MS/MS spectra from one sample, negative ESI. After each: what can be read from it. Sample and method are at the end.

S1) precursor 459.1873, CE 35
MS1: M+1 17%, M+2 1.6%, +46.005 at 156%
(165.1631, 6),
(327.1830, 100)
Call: Best ion formula, uncertain: C21H31O11-. Retention 2392 s.

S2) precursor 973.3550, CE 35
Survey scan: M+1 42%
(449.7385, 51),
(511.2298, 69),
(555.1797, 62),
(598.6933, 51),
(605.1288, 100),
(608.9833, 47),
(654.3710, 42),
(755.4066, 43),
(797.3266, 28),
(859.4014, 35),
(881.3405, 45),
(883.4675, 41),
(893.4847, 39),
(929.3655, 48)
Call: Neutral losses: CO2 to 929.3655, C6H8O6 to 797.3266. Retention 2503 s.

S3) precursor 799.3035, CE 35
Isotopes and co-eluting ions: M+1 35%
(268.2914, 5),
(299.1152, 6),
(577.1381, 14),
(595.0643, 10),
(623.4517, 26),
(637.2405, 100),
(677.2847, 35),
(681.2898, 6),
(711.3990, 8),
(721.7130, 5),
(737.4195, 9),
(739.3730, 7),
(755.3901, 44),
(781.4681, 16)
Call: Best ion formula, uncertain: C37H51O19-. Retention 2557 s.

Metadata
Listed for the study as a whole: Petroselinum crispum, blank sample
Acquired on: LTQ-FT (Thermo Fisher Scientific)
Sample metadata: organism: Petroselinum crispum; cultivar: Paramount; tissue: shoot
Title: LC-MS analysis of parsley
Accession: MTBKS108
